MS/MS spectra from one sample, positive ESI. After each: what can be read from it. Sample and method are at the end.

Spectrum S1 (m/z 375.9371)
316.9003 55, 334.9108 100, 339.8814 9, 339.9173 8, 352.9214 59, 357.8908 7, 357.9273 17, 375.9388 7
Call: Likely inorganic or metal-containing ion. RT 13.2 min.

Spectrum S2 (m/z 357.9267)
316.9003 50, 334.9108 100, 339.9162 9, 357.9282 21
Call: Likely inorganic or metal-containing ion. RT 13.1 min.

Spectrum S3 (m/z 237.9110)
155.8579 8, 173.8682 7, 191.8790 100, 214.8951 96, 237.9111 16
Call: Likely inorganic or metal-containing ion. RT 13.1 min.

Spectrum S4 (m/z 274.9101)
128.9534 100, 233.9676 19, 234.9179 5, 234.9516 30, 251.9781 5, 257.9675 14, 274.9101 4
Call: Likely inorganic or metal-containing ion. RT 13.1 min.

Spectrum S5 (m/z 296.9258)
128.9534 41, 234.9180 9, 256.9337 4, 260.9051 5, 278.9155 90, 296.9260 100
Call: Likely inorganic or metal-containing ion. RT 13.1 min.

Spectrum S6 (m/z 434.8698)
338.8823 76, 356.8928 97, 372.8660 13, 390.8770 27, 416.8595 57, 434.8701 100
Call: Likely inorganic or metal-containing ion. RT 13.1 min.

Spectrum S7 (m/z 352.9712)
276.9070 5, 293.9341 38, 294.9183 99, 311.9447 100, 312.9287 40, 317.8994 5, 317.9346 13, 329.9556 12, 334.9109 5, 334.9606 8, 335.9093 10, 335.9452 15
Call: Likely inorganic or metal-containing ion. RT 13.2 min.

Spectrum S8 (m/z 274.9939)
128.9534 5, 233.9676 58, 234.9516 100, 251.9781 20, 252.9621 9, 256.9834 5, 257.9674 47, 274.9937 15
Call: Likely inorganic or metal-containing ion. RT 13.2 min.

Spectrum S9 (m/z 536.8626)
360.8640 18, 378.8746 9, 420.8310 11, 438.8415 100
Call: Likely inorganic or metal-containing ion. RT 13.2 min.

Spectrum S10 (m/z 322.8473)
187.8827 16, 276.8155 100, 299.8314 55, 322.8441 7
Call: Likely inorganic or metal-containing ion. RT 13.1 min.

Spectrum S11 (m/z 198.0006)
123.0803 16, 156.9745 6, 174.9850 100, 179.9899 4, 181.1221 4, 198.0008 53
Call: Likely metal adduct ion. RT 13.2 min.

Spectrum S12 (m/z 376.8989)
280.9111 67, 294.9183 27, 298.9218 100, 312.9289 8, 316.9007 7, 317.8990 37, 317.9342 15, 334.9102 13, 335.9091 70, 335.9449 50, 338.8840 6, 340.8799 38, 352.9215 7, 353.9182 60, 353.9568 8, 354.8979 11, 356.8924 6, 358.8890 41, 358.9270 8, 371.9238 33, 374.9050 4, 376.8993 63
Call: Likely inorganic or metal-containing ion. RT 13.2 min.

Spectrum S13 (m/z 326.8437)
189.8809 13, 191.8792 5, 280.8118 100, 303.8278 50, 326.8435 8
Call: Likely inorganic or metal-containing ion. RT 13.1 min.

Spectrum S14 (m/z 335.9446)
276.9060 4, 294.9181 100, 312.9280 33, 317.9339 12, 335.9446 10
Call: Likely inorganic or metal-containing ion. RT 13.2 min.

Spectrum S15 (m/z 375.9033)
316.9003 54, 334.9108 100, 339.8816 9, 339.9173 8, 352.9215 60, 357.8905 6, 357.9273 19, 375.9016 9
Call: Likely inorganic or metal-containing ion. RT 13.1 min.

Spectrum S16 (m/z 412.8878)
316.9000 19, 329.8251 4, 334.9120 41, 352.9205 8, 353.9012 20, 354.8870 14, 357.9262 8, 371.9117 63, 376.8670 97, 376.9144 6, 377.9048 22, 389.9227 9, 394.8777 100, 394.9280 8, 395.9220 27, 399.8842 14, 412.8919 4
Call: Tentative composition C16H7BrKO4S+. RT 13.2 min.
Fragment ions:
- m/z 352.9205 C15H7BrKO3+ (COS lost)
- m/z 412.8919 precursor

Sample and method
Source given for the study: environmental samples
Mass spectrometer: Q Exactive
Method: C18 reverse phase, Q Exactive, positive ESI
Extract: solid phase extraction (PPL), methanol
Material: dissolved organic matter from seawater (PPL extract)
Study: Lab ETNP 2017 and 2018
Tags: DOM, marine metabolomes
